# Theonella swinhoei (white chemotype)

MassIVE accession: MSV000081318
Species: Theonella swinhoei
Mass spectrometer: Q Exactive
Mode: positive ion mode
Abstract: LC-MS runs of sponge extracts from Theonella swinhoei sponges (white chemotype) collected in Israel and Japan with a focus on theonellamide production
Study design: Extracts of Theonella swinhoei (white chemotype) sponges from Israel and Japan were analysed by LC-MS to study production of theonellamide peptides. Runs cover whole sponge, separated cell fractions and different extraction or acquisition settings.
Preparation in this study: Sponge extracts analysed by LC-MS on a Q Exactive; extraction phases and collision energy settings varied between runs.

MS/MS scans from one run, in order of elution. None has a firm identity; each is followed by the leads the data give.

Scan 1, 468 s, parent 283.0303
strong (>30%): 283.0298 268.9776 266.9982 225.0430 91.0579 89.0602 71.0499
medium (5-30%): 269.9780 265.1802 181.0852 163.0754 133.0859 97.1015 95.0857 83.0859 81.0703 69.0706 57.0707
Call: By mass alone: 81.0703 C6H9+, 71.0499 C4H7O+, 69.0706 C5H9+.

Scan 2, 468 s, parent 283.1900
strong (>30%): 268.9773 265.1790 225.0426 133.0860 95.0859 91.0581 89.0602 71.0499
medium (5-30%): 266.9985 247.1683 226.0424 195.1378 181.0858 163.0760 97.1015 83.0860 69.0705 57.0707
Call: Ion C16H27O4+, likely [M+H]+ of C16H26O4; structure open.

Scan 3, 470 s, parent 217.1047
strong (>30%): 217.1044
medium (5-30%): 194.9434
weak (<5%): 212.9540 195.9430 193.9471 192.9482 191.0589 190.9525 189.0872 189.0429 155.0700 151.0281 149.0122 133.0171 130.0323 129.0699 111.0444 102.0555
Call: By mass alone: 129.0699 C10H9+.

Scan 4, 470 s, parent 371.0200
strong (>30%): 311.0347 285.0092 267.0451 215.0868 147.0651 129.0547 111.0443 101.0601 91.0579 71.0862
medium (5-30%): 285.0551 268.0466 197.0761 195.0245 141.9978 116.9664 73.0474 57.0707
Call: By mass alone: 129.0547 C6H9O3+, 111.0443 C6H7O2+, 101.0601 C5H9O2+, 71.0862 C5H11+.

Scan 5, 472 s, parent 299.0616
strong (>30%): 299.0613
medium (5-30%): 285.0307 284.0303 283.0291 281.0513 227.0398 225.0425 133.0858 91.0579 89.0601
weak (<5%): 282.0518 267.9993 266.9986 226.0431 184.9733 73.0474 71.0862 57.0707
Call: Mass differences fit H2O to 281.0513. By mass alone: 89.0601 C4H9O2+, 71.0862 C5H11+.

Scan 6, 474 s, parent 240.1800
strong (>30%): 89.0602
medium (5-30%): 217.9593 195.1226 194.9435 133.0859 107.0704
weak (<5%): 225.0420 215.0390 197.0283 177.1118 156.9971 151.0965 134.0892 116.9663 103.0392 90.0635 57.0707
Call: Tentatively 3,6,9,12-Tetraoxatetradecan-1-ol, CCOCCOCCOCCOCCO (C10H22O5, [M+NH4]+).
Annotated peaks: 89.0602 C4H9O2+; 103.0392 C4H7O3+; 107.0704 C4H11O3+; 195.1226 C8H19O5+
Candidates for C10H22O5 [M+NH4]+, with the chance of each: 3,6,9,12-Tetraoxatetradecan-1-ol, CCOCCOCCOCCOCCO 69%; none of these 31%

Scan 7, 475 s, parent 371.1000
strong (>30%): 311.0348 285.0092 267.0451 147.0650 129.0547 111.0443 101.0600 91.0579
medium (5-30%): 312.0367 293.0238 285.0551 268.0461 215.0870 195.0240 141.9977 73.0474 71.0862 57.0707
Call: Likely metal adduct ion.

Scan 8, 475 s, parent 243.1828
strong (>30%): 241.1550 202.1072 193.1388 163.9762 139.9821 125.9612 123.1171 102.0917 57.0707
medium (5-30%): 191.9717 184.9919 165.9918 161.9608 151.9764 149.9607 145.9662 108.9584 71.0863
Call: By mass alone: 123.1171 C9H15+, 102.0917 C5H12NO+, 71.0863 C5H11+.

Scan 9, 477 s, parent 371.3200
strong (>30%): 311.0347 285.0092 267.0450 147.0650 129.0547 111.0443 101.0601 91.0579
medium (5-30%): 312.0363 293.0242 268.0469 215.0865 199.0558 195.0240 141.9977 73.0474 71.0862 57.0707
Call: By mass alone: 129.0547 C6H9O3+, 111.0443 C6H7O2+, 101.0601 C5H9O2+, 71.0862 C5H11+.

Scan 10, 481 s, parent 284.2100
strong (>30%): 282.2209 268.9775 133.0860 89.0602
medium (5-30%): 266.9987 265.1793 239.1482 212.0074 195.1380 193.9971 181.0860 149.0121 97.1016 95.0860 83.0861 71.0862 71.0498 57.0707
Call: By mass alone: 97.1016 C7H13+, 95.0860 C7H11+, 83.0861 C6H11+, 71.0862 C5H11+, 71.0498 C4H7O+.

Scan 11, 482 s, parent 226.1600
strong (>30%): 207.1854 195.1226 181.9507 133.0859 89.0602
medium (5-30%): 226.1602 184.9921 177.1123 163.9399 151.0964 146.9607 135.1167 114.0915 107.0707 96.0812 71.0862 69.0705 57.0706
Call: By mass alone: 96.0812 C6H10N+, 69.0705 C5H9+.

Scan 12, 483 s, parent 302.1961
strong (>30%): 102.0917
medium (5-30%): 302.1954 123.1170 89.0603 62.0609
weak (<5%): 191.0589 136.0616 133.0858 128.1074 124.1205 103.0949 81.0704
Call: Tentatively CC1(C)CC(OC(=O)CCC(=O)O)CC(C)(C)N1CCO (C15H27NO5, [M+H]+).
Annotated peaks: 62.0609 C2H8NO+; 81.0704 C6H9+; 89.0603 C4H9O2+; 102.0917 C5H12NO+; 123.1170 C9H15+; 302.1954 C15H28NO5+ (precursor)
Candidates for C15H27NO5 [M+H]+, with the chance of each: CC1(C)CC(OC(=O)CCC(=O)O)CC(C)(C)N1CCO 65%; CC1(C)CC(O)CC(C)(C)N1CCOC(=O)CCC(=O)O 5%; CCON1C(C)(C)CC(OC(=O)CCC(=O)O)CC1(C)C 4%; CC(O)N1C(C)(C)CC(OC(=O)CCC(=O)O)CC1(C)C 3%; none of these 23%

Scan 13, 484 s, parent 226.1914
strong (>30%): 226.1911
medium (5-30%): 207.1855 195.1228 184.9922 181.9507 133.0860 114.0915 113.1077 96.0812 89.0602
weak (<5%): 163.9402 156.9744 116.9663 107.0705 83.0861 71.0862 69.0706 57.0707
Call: Best ion formula, uncertain: C12H24N3O+. The call may need more than this one scan.

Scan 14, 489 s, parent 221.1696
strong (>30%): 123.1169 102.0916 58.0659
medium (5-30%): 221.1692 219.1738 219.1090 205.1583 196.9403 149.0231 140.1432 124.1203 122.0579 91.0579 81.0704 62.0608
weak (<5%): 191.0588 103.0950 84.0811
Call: By mass alone: 102.0916 C5H12NO+, 62.0608 C2H8NO+, 58.0659 C3H8N+.

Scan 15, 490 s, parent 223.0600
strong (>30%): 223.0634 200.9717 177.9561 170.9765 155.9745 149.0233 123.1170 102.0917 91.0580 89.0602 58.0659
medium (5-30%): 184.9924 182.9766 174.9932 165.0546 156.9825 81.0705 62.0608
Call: By mass alone: 89.0602 C4H9O2+, 81.0705 C6H9+, 62.0608 C2H8NO+, 58.0659 C3H8N+.
